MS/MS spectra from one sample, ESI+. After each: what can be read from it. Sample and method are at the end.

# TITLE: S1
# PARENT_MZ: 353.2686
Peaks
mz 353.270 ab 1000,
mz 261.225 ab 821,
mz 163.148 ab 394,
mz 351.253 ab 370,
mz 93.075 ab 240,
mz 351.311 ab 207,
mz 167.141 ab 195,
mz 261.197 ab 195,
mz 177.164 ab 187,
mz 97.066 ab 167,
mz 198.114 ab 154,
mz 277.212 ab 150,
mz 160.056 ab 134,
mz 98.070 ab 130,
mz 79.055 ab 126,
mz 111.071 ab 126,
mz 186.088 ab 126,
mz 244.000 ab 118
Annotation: Tentative composition C21H37O4+. Some main peaks are unassigned, so the spectrum may be mixed. Elutes at 6.7 min.

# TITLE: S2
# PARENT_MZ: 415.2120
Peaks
mz 119.086 ab 1000 annotation C9H11+,
mz 135.081 ab 185 annotation C9H11O+,
mz 415.217 ab 184,
mz 413.270 ab 87,
mz 147.115 ab 67,
mz 83.050 ab 54,
mz 295.104 ab 48,
mz 413.337 ab 48,
mz 189.164 ab 47 annotation C14H21+,
mz 399.177 ab 46,
mz 120.090 ab 45,
mz 305.257 ab 45,
mz 281.136 ab 41,
mz 363.299 ab 39,
mz 207.099 ab 37,
mz 179.146 ab 36,
mz 412.796 ab 36,
mz 163.112 ab 35
Annotation: Likely formula C24H30O6 ([M+H]+, ion C24H31O6+). Estimated probability 0.78. Elutes at 6.7 min.

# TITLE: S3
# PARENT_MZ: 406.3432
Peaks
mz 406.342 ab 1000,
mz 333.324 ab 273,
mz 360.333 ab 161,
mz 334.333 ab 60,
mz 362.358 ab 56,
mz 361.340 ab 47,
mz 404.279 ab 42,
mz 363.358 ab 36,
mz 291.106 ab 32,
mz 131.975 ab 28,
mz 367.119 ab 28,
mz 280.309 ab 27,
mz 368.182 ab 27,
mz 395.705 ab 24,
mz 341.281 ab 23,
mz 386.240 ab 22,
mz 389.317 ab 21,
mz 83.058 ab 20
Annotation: Tentative composition C24H44N3O2+. Elutes at 6.7 min.

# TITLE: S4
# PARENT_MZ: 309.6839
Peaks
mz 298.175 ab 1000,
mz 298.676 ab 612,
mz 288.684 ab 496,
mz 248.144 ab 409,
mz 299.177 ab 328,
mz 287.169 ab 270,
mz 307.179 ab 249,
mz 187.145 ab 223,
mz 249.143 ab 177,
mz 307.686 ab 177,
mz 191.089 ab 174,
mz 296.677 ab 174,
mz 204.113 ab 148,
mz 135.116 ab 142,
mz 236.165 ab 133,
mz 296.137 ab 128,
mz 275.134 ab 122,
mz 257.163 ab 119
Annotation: Formula: undetermined. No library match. Elutes at 6.9 min.

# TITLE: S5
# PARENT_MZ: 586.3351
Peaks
mz 586.334 ab 1000 annotation C26H53NO11P+ (precursor),
mz 313.273 ab 707 annotation C19H37O3+,
mz 532.302 ab 465 annotation C26H47NO8P+ (loss of 3 H2O),
mz 158.082 ab 230 annotation C7H12NO3+,
mz 176.091 ab 204 annotation C7H14NO4+,
mz 140.070 ab 166 annotation C7H10NO2+,
mz 314.276 ab 161,
mz 533.301 ab 132,
mz 550.311 ab 110 annotation C26H49NO9P+ (loss of 2 H2O),
mz 122.060 ab 95 annotation C7H8NO+,
mz 220.038 ab 89,
mz 514.306 ab 70,
mz 294.076 ab 48,
mz 568.322 ab 43 annotation C26H51NO10P+ (loss of H2O),
mz 177.096 ab 32,
mz 313.220 ab 32,
mz 583.329 ab 32,
mz 454.306 ab 28
Annotation: Likely formula C26H52NO11P ([M+H]+, ion C26H53NO11P+). Estimated probability 0.77. Elutes at 7.1 min.

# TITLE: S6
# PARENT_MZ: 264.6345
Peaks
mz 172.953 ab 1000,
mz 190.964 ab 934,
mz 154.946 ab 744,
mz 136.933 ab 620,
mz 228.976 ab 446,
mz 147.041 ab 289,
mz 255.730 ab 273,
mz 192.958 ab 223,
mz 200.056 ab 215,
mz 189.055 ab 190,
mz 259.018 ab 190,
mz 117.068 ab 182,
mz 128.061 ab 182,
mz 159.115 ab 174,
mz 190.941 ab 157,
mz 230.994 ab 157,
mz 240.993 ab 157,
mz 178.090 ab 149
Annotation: Reads as inorganic or metal-containing ion. Estimated probability 0.80. Elutes at 7.2 min.

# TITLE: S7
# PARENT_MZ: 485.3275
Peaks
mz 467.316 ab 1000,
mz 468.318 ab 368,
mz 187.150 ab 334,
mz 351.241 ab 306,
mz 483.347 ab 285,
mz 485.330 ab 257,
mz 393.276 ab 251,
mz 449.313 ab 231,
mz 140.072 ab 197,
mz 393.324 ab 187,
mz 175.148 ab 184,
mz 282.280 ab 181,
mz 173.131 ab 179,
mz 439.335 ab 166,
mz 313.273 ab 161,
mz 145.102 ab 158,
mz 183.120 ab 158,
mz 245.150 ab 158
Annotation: Ion formula C30H45O5+; adduct and structure open. This scan alone may not settle the call. Some main peaks are unassigned, so the spectrum may be mixed. Elutes at 7.3 min.

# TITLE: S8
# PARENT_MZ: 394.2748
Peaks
mz 81.071 ab 1000 annotation C6H9+,
mz 122.026 ab 988 annotation C3H8NO2S+,
mz 121.100 ab 639,
mz 95.086 ab 629 annotation C7H11+,
mz 135.117 ab 581 annotation C10H15+,
mz 273.255 ab 578,
mz 123.116 ab 461 annotation C9H15+,
mz 109.101 ab 428 annotation C8H13+,
mz 205.190 ab 325,
mz 163.145 ab 304,
mz 191.178 ab 301 annotation C14H23+,
mz 217.194 ab 253 annotation C16H25+ (loss of C7H15NO2S),
mz 149.131 ab 238,
mz 137.132 ab 220 annotation C10H17+,
mz 107.086 ab 205 annotation C8H11+,
mz 150.133 ab 163,
mz 147.116 ab 160 annotation C11H15+,
mz 111.115 ab 157
Annotation: Tentatively S-geranylgeranyl-cysteine, CC(C)=CCCC(C)=CCCC(C)=CCCC(C)=CCSCC(N)C(=O)O or a related isomer (C23H39NO2S, [M+H]+). Class: Prenol lipids. Estimated probability 0.51. Elutes at 7.4 min.
Chance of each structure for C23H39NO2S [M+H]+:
S-geranylgeranyl-cysteine, CC(C)=CCCC(C)=CCCC(C)=CCCC(C)=CCSCC(N)C(=O)O (0.33)
CC(C)=CCCC(C)=CCC(C=C(C)CCC=C(C)C)SCC(N)C(=O)O (0.06)
CC(C)=CCCC(C)=CCCC(C)=CCCC(C)=CCNC(CS)C(=O)O (0.05)
CC(C)=CCCC(C)=CCCC(C)=CCCC(C)=CCOC(=O)C(N)CS (0.03)
not listed (0.53)

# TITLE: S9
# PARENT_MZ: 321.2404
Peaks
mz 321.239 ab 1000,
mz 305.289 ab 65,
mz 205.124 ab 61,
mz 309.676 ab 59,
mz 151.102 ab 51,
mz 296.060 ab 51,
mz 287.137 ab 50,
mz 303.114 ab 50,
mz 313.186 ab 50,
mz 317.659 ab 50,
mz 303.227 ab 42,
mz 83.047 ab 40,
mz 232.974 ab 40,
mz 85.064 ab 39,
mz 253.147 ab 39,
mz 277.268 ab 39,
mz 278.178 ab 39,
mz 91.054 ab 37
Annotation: Tentative composition C18H34NaO3+. This scan alone may not settle the call. Elutes at 7.5 min.

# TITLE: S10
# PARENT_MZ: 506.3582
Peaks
mz 506.361 ab 1000 annotation C26H53NO6P+ (precursor),
mz 184.073 ab 509 annotation C5H15NO4P+,
mz 339.287 ab 436,
mz 104.107 ab 340 annotation C5H14NO+,
mz 452.283 ab 160,
mz 240.098 ab 159 annotation C8H19NO5P+,
mz 337.273 ab 148 annotation C21H37O3+ (loss of C5H16NO3P),
mz 86.096 ab 120 annotation C5H12N+,
mz 181.027 ab 101 annotation C5H10O5P+,
mz 125.001 ab 94,
mz 434.268 ab 75 annotation C21H41NO6P+ (loss of C5H12),
mz 480.266 ab 67,
mz 451.281 ab 59,
mz 149.133 ab 56 annotation C11H17+,
mz 365.292 ab 48,
mz 155.012 ab 47,
mz 455.266 ab 45,
mz 173.126 ab 44
Annotation: Tentative composition C26H53NO6P+. Estimated probability 0.65. Elutes at 7.8 min.

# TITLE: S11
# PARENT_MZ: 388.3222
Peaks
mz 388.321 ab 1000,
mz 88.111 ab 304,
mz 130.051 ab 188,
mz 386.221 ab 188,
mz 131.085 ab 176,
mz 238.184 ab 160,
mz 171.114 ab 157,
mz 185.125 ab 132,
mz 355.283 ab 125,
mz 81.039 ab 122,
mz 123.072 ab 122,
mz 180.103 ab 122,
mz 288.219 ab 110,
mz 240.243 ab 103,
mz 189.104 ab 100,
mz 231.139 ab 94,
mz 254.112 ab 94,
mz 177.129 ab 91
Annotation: Tentative composition C25H42NO2+. This scan alone may not settle the call. Elutes at 7.8 min.

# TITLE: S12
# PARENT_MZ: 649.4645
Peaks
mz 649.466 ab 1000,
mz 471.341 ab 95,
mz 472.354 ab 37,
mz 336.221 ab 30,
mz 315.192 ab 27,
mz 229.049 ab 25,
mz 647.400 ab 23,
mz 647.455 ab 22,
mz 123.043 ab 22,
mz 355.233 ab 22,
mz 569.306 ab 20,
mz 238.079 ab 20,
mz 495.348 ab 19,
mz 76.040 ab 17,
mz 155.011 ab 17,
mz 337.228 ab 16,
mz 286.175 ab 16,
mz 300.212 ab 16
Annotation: Fragments with one fitting formula: 76.040 C2H6NO2+. Formula: undetermined. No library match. Elutes at 8.0 min.

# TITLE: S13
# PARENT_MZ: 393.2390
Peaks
mz 155.011 ab 1000 annotation C3H8O5P+,
mz 393.238 ab 496 annotation C19H38O6P+ (precursor),
mz 183.041 ab 454 annotation C5H12O5P+,
mz 391.325 ab 327,
mz 239.235 ab 254,
mz 293.301 ab 250,
mz 135.080 ab 145 annotation C9H11O+,
mz 111.114 ab 139,
mz 391.187 ab 97,
mz 125.131 ab 91,
mz 391.294 ab 91,
mz 127.015 ab 79 annotation C2H8O4P+,
mz 133.065 ab 79 annotation C9H9O+,
mz 95.087 ab 77,
mz 317.174 ab 75,
mz 109.097 ab 69,
mz 391.242 ab 67,
mz 390.739 ab 65
Annotation: Likely formula C19H37O6P ([M+H]+, ion C19H38O6P+). Estimated probability 0.80. Elutes at 8.0 min.
Chance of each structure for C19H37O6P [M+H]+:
CPA(16:0/0:0), CCCCCCCCCCCCCCCC(=O)OCC1COP(=O)(O)O1 (0.37)
not listed (0.63)

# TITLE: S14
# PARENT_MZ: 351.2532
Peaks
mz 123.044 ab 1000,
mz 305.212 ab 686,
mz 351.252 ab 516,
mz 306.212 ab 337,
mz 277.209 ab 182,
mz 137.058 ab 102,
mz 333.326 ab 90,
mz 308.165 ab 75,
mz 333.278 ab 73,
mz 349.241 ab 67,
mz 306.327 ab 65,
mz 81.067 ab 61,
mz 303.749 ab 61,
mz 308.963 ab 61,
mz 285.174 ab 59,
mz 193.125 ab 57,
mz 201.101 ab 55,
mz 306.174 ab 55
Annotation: Ion formula C21H35O4+; adduct and structure open. Elutes at 8.1 min.

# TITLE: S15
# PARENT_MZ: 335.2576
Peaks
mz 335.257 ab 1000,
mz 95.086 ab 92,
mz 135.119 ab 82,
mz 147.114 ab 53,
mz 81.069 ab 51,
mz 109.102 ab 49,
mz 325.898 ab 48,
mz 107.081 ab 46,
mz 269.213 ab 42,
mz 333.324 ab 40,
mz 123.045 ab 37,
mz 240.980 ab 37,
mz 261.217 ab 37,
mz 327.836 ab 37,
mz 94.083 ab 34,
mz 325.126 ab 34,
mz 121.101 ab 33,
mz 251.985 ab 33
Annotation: Ion formula C21H35O3+; adduct and structure open. Elutes at 8.2 min.

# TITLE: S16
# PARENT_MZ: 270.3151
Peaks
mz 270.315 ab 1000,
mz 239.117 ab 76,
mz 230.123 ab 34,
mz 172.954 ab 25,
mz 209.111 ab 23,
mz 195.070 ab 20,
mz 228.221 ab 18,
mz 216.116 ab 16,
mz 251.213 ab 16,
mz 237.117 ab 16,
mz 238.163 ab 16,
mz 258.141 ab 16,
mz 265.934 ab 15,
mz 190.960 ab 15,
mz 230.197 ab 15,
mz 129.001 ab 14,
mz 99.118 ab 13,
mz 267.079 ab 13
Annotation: Ion formula C18H40N+; adduct and structure open. Elutes at 8.4 min.

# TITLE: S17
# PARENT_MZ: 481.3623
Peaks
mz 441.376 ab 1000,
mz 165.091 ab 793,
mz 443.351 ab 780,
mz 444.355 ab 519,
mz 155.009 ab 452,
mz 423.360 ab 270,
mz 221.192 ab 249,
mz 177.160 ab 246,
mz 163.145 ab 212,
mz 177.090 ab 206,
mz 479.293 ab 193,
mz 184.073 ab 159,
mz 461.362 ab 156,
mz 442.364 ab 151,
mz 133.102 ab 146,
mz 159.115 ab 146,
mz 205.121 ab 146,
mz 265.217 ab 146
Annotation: Fragments with one fitting formula: 165.091 C10H13O2+, 133.102 C10H13+. Formula: undetermined. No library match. Elutes at 8.4 min.

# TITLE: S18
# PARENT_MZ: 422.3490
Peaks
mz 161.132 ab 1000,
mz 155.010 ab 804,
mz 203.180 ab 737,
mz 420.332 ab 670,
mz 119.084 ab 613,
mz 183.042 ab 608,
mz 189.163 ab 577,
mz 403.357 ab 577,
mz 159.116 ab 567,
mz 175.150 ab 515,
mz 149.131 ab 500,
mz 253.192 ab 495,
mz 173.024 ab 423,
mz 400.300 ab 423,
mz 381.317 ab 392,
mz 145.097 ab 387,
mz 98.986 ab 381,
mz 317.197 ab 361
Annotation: Fragments with one fitting formula: 161.132 C12H17+, 159.116 C12H15+, 145.097 C6H13N2O2+. Formula: undetermined. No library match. Elutes at 8.6 min.

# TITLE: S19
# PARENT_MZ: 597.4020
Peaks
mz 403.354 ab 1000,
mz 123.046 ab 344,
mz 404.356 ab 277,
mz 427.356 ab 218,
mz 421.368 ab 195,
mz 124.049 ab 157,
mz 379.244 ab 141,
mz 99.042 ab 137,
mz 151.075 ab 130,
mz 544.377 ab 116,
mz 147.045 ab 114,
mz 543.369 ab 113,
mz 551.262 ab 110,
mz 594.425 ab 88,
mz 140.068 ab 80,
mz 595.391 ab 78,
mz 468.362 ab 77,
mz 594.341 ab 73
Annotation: Losses from the precursor: 3 H2O to 543.369, C6H8O6 to 421.368. Formula: undetermined. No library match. Elutes at 8.6 min.

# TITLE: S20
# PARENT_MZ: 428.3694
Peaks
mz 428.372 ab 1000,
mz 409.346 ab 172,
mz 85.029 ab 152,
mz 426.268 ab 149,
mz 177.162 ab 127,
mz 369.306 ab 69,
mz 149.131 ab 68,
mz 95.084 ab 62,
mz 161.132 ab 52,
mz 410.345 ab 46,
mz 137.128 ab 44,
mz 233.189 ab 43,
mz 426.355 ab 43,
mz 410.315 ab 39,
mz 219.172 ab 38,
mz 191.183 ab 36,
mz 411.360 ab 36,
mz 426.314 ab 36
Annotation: Fragments with one fitting formula: 161.132 C12H17+, 85.029 C4H5O2+. Formula: undetermined. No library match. Elutes at 8.7 min.

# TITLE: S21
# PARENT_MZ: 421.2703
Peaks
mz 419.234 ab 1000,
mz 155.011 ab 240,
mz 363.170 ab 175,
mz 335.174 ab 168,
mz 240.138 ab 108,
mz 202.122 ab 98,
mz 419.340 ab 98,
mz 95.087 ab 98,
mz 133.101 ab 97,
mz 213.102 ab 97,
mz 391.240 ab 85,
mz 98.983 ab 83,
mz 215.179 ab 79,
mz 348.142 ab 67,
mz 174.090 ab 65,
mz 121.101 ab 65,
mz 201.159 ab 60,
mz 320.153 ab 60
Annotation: Fragments with one fitting formula: 133.101 C10H13+, 121.101 C9H13+. Formula: undetermined. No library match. Elutes at 8.7 min.

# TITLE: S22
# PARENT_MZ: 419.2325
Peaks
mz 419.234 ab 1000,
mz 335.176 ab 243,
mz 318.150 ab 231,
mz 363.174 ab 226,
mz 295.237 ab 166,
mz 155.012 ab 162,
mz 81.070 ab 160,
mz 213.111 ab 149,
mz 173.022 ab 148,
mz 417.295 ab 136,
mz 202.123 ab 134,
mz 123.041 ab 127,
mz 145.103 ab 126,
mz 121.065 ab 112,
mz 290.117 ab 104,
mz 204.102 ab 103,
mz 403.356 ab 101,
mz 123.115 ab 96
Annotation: Fragments with one fitting formula: 121.065 C8H9O+, 81.070 C6H9+. Formula: undetermined. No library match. Elutes at 8.7 min.

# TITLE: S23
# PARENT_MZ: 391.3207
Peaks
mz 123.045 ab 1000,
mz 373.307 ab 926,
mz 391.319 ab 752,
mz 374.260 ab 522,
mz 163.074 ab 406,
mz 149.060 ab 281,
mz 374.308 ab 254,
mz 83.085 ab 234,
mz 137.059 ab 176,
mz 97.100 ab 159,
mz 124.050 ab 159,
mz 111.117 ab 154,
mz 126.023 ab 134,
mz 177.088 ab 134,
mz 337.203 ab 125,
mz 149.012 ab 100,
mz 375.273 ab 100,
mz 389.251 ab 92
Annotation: Likely formula C25H42O3 ([M+H]+, ion C25H43O3+). Elutes at 8.8 min.

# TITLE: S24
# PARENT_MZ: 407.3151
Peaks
mz 389.305 ab 1000 annotation C25H41O3+ (loss of H2O),
mz 123.044 ab 705 annotation C7H7O2+,
mz 407.314 ab 591 annotation C25H43O4+ (precursor),
mz 390.308 ab 133,
mz 361.314 ab 67,
mz 124.048 ab 57,
mz 163.073 ab 49,
mz 137.058 ab 43,
mz 391.315 ab 33,
mz 405.293 ab 31,
mz 235.171 ab 31,
mz 335.190 ab 29,
mz 149.059 ab 27,
mz 155.009 ab 24,
mz 83.086 ab 21,
mz 95.090 ab 21,
mz 387.274 ab 20
Annotation: Likely formula C25H42O4 ([M+H]+, ion C25H43O4+). This scan alone may not settle the call. Estimated probability 0.77. Elutes at 9.0 min.

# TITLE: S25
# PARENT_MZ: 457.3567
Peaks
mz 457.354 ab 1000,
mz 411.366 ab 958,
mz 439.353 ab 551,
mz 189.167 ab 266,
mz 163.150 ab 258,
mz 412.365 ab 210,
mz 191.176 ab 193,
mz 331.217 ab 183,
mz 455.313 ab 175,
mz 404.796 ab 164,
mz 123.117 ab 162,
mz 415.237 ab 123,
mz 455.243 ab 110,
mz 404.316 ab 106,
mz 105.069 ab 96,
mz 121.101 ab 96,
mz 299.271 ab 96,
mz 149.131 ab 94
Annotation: Fragments with one fitting formula: 123.117 C9H15+, 121.101 C9H13+, 105.069 C8H9+. Formula: undetermined. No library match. Elutes at 9.2 min.

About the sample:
Mass spectrometer: maXis
Run type: pooled QC
Project: CalTech murine model autism study
